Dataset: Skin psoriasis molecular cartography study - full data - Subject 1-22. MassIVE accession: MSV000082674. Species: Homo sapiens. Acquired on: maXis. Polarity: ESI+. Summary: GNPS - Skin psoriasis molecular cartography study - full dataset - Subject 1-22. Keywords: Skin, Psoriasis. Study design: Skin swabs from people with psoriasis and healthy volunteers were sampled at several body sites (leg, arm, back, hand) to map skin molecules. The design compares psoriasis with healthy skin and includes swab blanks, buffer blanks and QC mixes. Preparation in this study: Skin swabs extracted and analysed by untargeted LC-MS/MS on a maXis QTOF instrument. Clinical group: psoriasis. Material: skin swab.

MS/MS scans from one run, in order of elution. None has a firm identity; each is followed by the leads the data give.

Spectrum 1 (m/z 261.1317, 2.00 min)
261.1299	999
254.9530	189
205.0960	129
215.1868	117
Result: Ion formula probably C11H18N4NaO2+.

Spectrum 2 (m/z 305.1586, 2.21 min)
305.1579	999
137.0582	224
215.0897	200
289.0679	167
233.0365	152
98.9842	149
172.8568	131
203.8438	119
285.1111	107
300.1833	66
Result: Ion formula probably C12H26NaO7+. Another ion of the same compound would help confirm this.

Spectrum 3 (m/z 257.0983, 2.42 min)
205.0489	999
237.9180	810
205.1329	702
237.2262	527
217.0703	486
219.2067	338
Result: Ion formula probably C10H18NaO6+. Another ion of the same compound would help confirm this.

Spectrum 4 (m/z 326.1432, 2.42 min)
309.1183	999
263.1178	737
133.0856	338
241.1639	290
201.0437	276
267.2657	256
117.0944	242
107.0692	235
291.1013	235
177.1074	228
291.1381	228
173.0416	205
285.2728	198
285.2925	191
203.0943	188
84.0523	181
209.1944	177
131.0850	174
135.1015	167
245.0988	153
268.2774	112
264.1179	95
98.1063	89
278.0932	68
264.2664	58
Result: Mass differences fit NH3 to 309.1183. Low-mass fragments fit 135.1015 C6H15O3+, 131.0850 C10H11+, 107.0692 C4H11O3+. Formula: undetermined. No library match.

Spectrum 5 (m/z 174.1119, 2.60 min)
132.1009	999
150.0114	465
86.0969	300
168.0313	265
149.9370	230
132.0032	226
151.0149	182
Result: Ion C8H16NO3+, likely [M+H]+ of C8H15NO3; structure open.

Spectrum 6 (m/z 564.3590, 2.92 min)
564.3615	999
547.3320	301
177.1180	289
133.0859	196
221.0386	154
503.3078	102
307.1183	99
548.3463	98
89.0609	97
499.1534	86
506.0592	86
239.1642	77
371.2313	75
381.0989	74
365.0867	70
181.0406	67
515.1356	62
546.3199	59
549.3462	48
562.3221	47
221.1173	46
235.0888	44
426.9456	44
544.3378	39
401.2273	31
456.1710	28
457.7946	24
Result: Tentatively dodecaethylene glycol, OCCOCCOCCOCCOCCOCCOCCOCCOCCOCCOCCOCCO or a related isomer (C24H50O13, [M+NH4]+).

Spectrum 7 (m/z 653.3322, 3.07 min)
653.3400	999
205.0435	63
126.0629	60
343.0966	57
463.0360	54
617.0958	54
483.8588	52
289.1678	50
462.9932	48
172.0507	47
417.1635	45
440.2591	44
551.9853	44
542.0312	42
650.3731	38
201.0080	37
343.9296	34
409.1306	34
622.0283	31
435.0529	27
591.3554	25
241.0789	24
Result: Ion formula probably C28H54NaO15+. Another ion of the same compound would help confirm this.

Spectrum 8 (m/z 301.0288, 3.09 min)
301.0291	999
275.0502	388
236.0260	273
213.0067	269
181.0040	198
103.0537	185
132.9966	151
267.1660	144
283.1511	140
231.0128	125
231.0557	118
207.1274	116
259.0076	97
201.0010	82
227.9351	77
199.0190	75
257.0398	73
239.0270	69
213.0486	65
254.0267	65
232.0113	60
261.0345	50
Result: Mass differences fit CO2 to 257.0398. Low-mass fragments fit 103.0537 C8H7+. Formula: undetermined. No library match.

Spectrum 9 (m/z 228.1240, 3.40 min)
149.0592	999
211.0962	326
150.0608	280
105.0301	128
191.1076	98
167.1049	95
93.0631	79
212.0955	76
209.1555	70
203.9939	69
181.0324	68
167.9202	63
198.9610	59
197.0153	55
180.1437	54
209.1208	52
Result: Likely 2-(2-Hydroxyethoxy)ethyl benzoate, O=C(OCCOCCO)c1ccccc1 (C11H14O4, [M+NH4]+). Class: Benzene and substituted derivatives. A better scan would help confirm this.
Assigned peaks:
- 149.0592 C9H9O2+ (piece *CCOC(=O)c1ccccc1)
- 211.0962 C11H15O4+ (NH3 lost)
Structure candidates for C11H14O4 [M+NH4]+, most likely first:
- 2-(2-Hydroxyethoxy)ethyl benzoate, O=C(OCCOCCO)c1ccccc1 0.70
- something else 0.30

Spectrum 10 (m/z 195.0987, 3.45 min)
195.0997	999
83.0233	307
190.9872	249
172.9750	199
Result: Ion formula probably C9H16NaO3+. Another ion of the same compound would help confirm this.

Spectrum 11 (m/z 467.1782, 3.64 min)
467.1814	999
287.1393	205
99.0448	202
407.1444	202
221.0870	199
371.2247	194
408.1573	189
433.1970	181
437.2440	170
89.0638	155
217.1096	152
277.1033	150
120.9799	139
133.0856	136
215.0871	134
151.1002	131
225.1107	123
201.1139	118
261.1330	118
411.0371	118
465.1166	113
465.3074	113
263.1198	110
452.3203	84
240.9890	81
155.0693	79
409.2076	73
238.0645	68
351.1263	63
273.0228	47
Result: Ion formula probably C23H28N2NaO7+. Another ion of the same compound would help confirm this.
Assigned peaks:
- 99.0448 C5H7O2+
- 133.0856 C6H13O3+
- 151.1002 C9H13NO+•
- 155.0693 C8H11O3+
- 201.1139 C13H15NO+•
- 215.0871 C5H15N2O7+
- 217.1096 C13H15NO2+•
- 261.1330 C12H21O6+
- 263.1198 C8H20N2NaO6+
- 273.0228 C11H8NNaO6+•
- 351.1263 C15H22NNaO7+•
- 407.1444 C22H24NaO6+ (CH4N2O lost)
- 467.1814 C23H28N2NaO7+ precursor

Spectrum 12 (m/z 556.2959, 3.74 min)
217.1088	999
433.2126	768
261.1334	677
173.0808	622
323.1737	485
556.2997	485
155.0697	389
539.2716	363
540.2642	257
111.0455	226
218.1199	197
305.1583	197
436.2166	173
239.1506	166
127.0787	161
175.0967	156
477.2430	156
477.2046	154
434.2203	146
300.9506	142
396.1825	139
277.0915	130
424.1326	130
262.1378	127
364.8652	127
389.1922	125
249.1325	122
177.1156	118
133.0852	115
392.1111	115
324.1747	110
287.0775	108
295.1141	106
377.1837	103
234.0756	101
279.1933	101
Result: Ion formula C24H46NO13+; adduct and structure open. Class: Carboxylic acids and derivatives. A better scan would help confirm this.
Assigned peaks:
- 133.0852 C6H13O3+
- 155.0697 C8H11O3+
- 173.0808 C8H13O4+
- 175.0967 C8H15O4+
- 177.1156 C11H15NO+•
- 217.1088 C13H15NO2+•
- 234.0756 C12H12NO4+
- 239.1506 C13H21NO3+•
- 249.1325 C11H21O6+
- 261.1334 C12H21O6+
- 277.0915 C11H17O8+
- 279.1933 C17H27O3+
- 287.0775 C12H15O8+
- 305.1583 C14H25O7+
- 434.2203 C16H36NO12+
- 436.2166 C19H34NO10+
- 539.2716 C24H43O13+ (NH3 lost)
- 540.2642 C23H42NO13+ (CH4 lost)
- 556.2997 C24H46NO13+ precursor

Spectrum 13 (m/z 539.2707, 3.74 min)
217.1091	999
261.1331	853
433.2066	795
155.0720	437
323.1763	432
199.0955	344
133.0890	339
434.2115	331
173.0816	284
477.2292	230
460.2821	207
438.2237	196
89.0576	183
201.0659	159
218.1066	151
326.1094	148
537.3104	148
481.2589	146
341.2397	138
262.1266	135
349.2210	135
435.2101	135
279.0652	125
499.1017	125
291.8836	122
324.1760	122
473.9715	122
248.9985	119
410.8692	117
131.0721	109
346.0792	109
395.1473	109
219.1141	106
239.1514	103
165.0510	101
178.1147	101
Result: Ion formula C24H43O13+; adduct and structure open. A better scan would help confirm this.

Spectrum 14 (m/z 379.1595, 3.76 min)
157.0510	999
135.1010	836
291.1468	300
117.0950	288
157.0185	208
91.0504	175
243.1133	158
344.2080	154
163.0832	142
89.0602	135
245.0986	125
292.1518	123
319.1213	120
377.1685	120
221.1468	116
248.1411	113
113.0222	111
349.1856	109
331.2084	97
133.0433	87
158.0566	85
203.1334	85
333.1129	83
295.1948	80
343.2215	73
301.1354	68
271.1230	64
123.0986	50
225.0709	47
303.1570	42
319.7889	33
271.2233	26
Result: Low-mass fragments fit 135.1010 C6H15O3+, 89.0602 C4H9O2+. Formula: undetermined. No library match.

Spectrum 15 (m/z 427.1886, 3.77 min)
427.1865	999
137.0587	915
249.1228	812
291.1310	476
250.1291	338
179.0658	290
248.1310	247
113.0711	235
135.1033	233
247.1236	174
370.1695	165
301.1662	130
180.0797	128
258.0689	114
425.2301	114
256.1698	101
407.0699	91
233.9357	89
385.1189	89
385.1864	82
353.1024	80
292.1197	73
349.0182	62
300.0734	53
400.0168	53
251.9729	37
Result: Mass differences fit C6H12O6 to 247.1236. Low-mass fragments fit 113.0711 C5H9N2O+. Formula: undetermined. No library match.

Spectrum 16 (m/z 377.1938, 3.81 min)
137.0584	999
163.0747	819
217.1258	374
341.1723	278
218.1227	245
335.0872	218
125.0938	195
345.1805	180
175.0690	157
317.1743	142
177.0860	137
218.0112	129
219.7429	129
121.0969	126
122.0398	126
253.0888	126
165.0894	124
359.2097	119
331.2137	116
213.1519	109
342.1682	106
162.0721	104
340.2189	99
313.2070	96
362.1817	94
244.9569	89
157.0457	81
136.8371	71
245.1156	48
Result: Tentatively Octahydrocurcumin, COc1cc(CCC(O)CC(O)CCc2ccc(O)c(OC)c2)ccc1O or a related isomer (C21H28O6, [M+H]+). Some main peaks are unassigned, so the spectrum may be mixed.
